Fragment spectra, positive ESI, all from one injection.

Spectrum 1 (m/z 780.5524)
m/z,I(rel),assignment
86.0955,4,C5H12N+
125.0027,4,
131.0921,3,
146.9807,4,
166.0619,3,
184.0708,100,C5H15NO4P+
273.2660,3,
317.2487,4,
348.2039,3,
361.1119,3,
377.9795,3,
497.0467,3,
502.4222,3,
509.9680,3,
579.1965,3,
597.4355,3,
671.1093,5,
693.9952,3,
702.9052,3,
725.5523,4,
734.0177,3,
761.7021,3,
776.9880,5,
777.4779,5,
778.0637,3,
778.5379,3,
778.6069,3,
780.5563,22,precursor
Interpretation: Likely formula C44H78NO8P ([M+H]+, ion C44H79NO8P+). Retention 600 s.

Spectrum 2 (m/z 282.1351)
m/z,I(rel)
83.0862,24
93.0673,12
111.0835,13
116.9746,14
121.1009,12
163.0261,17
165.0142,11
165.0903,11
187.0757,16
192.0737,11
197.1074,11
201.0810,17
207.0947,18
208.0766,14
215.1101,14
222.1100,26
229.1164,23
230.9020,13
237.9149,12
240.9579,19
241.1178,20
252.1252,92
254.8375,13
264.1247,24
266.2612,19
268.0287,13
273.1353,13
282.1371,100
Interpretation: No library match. No formula scored well. Losses from the precursor: H2O to 264.1247. By mass alone: 121.1009 C9H13+, 83.0862 C6H11+. Retention 614 s.

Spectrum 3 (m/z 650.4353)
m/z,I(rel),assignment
124.9984,7,C2H6O4P+
166.0619,2,
184.0725,100,C5H15NO4P+
185.0741,4,
265.2784,2,
405.0999,3,
469.3393,2,
551.3361,2,
580.8826,2,
591.8341,2,
624.8028,2,
625.3590,3,
648.3069,2,
650.4380,44,precursor
Interpretation: Likely formula C33H64NO9P ([M+H]+, ion C33H65NO9P+). Retention 582 s.

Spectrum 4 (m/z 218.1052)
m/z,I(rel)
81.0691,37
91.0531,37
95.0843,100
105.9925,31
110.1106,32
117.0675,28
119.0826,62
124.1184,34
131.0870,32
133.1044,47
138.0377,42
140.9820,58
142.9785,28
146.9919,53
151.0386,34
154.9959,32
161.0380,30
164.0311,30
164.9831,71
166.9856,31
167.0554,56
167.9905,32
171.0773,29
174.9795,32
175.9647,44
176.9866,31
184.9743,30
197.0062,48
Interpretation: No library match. No formula scored well. By mass alone: 81.0691 C6H9+. Retention 590 s.

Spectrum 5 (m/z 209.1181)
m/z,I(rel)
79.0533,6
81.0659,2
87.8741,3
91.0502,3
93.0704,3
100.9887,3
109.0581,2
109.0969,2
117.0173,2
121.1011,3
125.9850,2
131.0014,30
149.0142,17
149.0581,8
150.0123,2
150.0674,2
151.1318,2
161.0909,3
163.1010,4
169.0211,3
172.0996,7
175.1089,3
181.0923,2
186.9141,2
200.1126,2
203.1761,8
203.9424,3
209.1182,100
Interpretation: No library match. No formula scored well. By mass alone: 121.1011 C9H13+, 93.0704 C7H9+, 79.0533 C6H7+. Retention 592 s.

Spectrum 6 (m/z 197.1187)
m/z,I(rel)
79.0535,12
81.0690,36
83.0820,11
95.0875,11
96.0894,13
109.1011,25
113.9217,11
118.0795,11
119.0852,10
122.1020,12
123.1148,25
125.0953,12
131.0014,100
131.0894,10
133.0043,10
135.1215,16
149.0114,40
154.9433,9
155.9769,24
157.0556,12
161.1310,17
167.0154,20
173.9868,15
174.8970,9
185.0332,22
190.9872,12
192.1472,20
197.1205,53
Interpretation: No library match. No formula scored well. By mass alone: 119.0852 C9H11+, 109.1011 C8H13+. Retention 593 s.

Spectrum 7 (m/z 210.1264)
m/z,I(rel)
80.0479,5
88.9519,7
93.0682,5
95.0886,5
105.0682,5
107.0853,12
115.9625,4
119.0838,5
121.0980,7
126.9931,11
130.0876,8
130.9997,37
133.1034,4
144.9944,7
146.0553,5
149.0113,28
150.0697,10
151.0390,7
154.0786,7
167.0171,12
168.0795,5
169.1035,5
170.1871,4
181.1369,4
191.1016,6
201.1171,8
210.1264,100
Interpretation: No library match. No formula scored well. Losses from the precursor: C3H6 to 168.0795. By mass alone: 107.0853 C8H11+. Retention 611 s.

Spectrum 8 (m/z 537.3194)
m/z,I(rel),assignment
96.0874,5,
104.1032,4,
128.8552,4,
136.0611,5,
140.9927,4,C2H6O5P+
155.0087,7,C3H8O5P+
175.0519,7,
216.9847,5,
229.0432,5,
247.0521,5,
291.2650,10,C20H35O+
292.2619,4,
330.2854,4,
330.8408,4,
365.3029,100,C23H41O3+ (C3H9O6P lost)
366.3088,28,
371.2573,7,C24H35O3+ (C2H15O6P lost)
371.7616,5,
382.1152,4,
411.0253,5,
427.9780,4,
434.7947,5,
463.2227,4,
465.2892,4,
483.4571,4,
501.2995,12,
502.2523,4,
519.7623,4,
Interpretation: A weak lead: LPG 20:2, C26H49O9P, [M+H]+. Retention 574 s.

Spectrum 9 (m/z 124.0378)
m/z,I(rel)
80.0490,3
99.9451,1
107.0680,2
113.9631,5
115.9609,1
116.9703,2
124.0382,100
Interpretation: Ion formula probably C6H6NO2+. A better scan would help confirm this. Retention 607 s.

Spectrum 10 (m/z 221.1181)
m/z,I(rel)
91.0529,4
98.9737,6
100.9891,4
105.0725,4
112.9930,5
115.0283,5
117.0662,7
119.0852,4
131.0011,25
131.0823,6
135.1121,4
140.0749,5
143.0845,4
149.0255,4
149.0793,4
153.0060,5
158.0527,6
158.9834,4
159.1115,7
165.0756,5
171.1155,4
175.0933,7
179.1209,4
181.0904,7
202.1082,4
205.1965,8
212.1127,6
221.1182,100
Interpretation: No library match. No formula scored well. By mass alone: 171.1155 C13H15+, 143.0845 C11H11+, 119.0852 C9H11+. Retention 584 s.

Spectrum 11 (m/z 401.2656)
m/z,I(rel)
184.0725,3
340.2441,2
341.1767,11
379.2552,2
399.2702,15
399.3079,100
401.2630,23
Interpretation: Composition C23H38NaO4+; not identified further. Another ion of the same compound would help confirm this. Much of the strong signal is not assigned to this ion. Retention 593 s.

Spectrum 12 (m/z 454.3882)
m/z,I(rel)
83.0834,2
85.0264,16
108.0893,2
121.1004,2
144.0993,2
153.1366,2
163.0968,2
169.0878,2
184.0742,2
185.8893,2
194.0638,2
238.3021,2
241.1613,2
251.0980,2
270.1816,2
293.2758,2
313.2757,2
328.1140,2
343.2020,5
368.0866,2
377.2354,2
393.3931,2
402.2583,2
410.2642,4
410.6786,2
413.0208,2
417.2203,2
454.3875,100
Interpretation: Ion formula probably C27H52NO4+. Retention 584 s.

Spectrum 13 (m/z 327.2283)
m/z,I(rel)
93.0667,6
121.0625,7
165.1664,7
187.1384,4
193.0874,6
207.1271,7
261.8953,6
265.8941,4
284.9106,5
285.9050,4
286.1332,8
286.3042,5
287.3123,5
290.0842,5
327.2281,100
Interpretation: Composition C20H32NaO2+; not identified further. Another ion of the same compound would help confirm this. Retention 622 s.

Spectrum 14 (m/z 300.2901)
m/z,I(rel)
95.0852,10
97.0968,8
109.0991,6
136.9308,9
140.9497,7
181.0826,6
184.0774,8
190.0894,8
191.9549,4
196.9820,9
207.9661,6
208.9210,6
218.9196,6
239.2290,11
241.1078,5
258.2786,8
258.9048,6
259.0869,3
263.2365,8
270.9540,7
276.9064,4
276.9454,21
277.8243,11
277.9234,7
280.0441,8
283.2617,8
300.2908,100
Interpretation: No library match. No formula scored well. Losses from the precursor: NH3 to 283.2617, C2H2O to 258.2786. By mass alone: 95.0852 C7H11+. Retention 577 s.

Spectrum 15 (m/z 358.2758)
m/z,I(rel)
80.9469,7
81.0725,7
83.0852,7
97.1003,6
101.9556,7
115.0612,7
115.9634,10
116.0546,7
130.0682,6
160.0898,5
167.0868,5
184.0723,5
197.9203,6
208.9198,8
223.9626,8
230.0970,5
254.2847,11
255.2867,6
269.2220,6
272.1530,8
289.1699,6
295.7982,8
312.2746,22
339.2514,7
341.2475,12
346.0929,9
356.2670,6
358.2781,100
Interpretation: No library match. No formula scored well. Losses from the precursor: NH3 to 341.2475. By mass alone: 97.1003 C7H13+, 83.0852 C6H11+. Retention 608 s.

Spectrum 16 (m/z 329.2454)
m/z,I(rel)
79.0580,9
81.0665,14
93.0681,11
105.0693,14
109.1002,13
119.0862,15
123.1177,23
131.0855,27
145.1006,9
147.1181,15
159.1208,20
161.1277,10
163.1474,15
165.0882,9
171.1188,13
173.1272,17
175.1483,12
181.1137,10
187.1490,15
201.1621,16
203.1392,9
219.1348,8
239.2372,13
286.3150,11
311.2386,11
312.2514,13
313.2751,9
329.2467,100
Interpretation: Ion formula probably C22H33O2+. Retention 616 s.

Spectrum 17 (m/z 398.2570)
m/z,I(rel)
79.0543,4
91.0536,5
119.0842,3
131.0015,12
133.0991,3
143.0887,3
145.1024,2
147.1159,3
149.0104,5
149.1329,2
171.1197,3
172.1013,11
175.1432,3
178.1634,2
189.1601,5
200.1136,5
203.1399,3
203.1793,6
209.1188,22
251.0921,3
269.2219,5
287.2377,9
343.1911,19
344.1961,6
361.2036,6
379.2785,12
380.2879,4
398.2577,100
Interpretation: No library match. No formula scored well. By mass alone: 147.1159 C11H15+, 119.0842 C9H11+, 91.0536 C7H7+, 79.0543 C6H7+. Commonly read as 91.0536 (benzyl or tropylium), though other structures fit. Retention 591 s.

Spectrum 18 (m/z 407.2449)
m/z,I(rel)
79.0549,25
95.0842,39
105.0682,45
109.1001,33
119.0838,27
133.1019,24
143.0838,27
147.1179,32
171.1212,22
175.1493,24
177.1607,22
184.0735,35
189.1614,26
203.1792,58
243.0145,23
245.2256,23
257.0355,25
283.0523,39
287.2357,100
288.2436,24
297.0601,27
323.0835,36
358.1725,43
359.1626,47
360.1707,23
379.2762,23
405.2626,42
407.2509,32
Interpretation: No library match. No formula scored well. By mass alone: 109.1001 C8H13+, 79.0549 C6H7+. Retention 589 s.

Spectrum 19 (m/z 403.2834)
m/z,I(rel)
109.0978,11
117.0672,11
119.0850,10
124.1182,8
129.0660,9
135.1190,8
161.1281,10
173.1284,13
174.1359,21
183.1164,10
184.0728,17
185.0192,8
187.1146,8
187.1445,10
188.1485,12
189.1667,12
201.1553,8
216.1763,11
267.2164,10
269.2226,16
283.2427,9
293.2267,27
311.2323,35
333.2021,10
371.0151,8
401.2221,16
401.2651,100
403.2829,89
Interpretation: Ion formula probably C25H39O4+. Retention 586 s.

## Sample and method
Organism: Mus musculus
MS platform: Bruker impact HD (Q-TOF)
Time: embryonic day 15.5
Data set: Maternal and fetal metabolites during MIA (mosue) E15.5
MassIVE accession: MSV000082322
